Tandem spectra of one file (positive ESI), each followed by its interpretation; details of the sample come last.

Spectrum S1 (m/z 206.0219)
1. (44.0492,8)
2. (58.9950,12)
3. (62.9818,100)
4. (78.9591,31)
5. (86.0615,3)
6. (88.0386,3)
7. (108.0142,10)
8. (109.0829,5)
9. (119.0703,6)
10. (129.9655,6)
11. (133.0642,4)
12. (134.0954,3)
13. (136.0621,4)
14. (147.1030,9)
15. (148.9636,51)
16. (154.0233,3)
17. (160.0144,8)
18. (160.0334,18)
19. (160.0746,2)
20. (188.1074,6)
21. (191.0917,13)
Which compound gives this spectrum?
Small ions: 44.0492 C2H6N+. No formula scored well. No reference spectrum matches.

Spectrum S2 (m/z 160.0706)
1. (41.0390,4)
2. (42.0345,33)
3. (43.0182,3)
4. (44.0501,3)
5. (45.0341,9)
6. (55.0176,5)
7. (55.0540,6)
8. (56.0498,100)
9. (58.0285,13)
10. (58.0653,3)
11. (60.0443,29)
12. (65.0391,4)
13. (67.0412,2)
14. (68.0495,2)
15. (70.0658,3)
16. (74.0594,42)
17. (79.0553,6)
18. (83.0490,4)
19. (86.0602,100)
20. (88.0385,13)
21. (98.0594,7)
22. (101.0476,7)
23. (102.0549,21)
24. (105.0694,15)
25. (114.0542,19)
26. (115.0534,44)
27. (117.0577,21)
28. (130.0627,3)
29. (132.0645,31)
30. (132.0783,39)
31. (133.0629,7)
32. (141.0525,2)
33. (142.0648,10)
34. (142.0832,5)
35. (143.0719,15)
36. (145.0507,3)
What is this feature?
Small ions: 114.0542 C5H8NO2+, 102.0549 C4H8NO2+, 88.0385 C3H6NO2+, 86.0602 C4H8NO+, 74.0594 C3H8NO+, 60.0443 C2H6NO+, 58.0285 C2H4NO+, 56.0498 C3H6N+, 55.0176 C3H3O+. No formula scored well. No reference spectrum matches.

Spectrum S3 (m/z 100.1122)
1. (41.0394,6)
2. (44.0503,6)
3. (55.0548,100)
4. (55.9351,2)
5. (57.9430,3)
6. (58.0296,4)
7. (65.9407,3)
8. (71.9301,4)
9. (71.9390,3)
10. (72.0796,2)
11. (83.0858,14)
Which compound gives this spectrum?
Ion formula probably C6H14N+. This spectrum alone may not be enough to confirm it. (p = 0.66).
Peak assignments: 41.0394 C3H5+ | 44.0503 C2H6N+ | 55.0548 C4H7+ | 83.0858 C6H11+

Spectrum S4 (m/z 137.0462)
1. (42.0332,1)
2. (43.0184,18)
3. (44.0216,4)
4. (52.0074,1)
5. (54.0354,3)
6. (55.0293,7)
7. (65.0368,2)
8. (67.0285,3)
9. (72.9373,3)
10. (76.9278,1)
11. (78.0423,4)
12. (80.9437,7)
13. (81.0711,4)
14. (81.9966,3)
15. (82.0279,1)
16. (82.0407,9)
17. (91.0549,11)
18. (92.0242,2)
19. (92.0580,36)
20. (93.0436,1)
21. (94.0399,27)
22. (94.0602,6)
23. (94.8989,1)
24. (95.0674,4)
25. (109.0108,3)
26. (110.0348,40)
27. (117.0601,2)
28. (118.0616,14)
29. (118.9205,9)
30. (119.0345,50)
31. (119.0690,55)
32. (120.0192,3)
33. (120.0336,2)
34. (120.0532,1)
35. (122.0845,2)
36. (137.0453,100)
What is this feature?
Ion C5H5N4O+, likely [M+H]+ of C5H4N4O; structure open. (p = 0.99).
Peak assignments: 43.0184 C2H3O+ | 55.0293 C2H3N2+ | 67.0285 C3H3N2+ | 82.0407 C3H4N3+ | 94.0399 C4H4N3+ | 110.0348 C4H4N3O+ | 119.0345 C5H3N4+ | 137.0453 C5H5N4O+ (precursor)
Candidates for C5H4N4O [M+H]+, with the chance of each: 41% Hypoxanthine, Oc1ncnc2nc[nH]c12 | 18% Allopurinol, Oc1ncnc2n[nH]cc12 | 3% 3,4-dihydroimidazo[4,5-b]pyrazin-5-one, O=c1cnc2nc[nH]c2[nH]1 | 38% none of these

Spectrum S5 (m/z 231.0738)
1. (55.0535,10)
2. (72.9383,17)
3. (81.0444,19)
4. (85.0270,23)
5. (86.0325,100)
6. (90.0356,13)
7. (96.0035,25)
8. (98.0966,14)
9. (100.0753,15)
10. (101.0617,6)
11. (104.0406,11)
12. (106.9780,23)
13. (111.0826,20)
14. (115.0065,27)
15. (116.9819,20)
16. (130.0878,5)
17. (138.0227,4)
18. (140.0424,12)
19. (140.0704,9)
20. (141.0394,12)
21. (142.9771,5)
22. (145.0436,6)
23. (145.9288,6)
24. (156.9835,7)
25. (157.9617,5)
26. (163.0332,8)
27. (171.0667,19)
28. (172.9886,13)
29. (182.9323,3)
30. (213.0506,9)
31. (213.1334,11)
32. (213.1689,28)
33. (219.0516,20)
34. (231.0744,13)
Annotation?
Small ions: 140.0704 C7H10NO2+, 100.0753 C5H10NO+, 81.0444 C4H5N2+, 55.0535 C4H7+. No formula scored well. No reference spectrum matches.

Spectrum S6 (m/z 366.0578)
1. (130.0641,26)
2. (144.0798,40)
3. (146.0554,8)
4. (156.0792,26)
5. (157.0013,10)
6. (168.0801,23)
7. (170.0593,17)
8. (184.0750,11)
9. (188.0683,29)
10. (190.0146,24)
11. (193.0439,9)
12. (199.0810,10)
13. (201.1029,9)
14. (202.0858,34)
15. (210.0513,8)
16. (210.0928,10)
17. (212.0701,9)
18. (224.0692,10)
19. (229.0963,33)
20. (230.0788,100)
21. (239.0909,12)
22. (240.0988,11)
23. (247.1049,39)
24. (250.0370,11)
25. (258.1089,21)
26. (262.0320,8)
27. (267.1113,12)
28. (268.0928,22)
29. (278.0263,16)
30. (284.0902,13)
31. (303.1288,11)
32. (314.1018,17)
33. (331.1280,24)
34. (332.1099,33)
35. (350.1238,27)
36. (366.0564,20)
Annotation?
Small ions: 144.0798 C10H10N+, 130.0641 C9H8N+. Commonly read as 130.0641 (indole methylene), though other structures fit. No formula scored well. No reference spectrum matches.

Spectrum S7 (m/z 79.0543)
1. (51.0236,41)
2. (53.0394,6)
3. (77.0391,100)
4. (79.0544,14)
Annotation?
Ion formula probably C6H7+.

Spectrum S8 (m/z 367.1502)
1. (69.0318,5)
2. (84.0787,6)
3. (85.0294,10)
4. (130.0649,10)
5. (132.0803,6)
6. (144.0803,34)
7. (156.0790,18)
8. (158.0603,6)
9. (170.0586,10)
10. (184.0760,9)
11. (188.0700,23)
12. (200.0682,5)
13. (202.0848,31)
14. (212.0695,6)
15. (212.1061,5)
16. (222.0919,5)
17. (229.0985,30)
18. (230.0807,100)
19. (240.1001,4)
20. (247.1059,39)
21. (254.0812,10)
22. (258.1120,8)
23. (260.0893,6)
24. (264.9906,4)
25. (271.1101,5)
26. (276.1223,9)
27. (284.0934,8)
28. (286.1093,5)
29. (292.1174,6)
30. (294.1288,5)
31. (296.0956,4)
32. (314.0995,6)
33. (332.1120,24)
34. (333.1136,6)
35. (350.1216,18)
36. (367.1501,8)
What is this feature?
Likely 1-beta-D-Glucopyranosyl-L-tryptophan, NC(Cc1cn(C2OC(CO)C(O)C(O)C2O)c2ccccc12)C(=O)O or a close isomer (C17H22N2O7, [M+H]+). (p = 0.73).
Peak assignments: 130.0649 C9H8N+ | 132.0803 C9H10N+ | 144.0803 C10H10N+ | 158.0603 C10H8NO+ | 184.0760 C12H10NO+ | 188.0700 C11H10NO2+ | 212.1061 C14H14NO+ | 230.0807 C13H12NO3+ | 254.0812 C15H12NO3+ | 258.1120 C15H16NO3+ | 276.1223 C15H18NO4+ | 292.1174 C15H18NO5+ | 332.1120 C17H18NO6+ | 350.1216 C17H20NO7+ | 367.1501 C17H23N2O7+ (precursor)
Candidates for C17H22N2O7 [M+H]+, with the chance of each: 30% Tryptophan 2-C-mannoside, NC(Cc1c(C2OC(CO)C(O)C(O)C2O)[nH]c2ccccc12)C(=O)O | 12% O=C(O)C1Cc2c([nH]c3ccccc23)C(C(O)C(O)C(O)C(O)CO)N1 | 10% 1-beta-D-Glucopyranosyl-L-tryptophan, NC(Cc1cn(C2OC(CO)C(O)C(O)C2O)c2ccccc12)C(=O)O | 48% none of these

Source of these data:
Organism: Homo sapiens
MS platform: 6545 Q-TOF LC/MS
Dataset: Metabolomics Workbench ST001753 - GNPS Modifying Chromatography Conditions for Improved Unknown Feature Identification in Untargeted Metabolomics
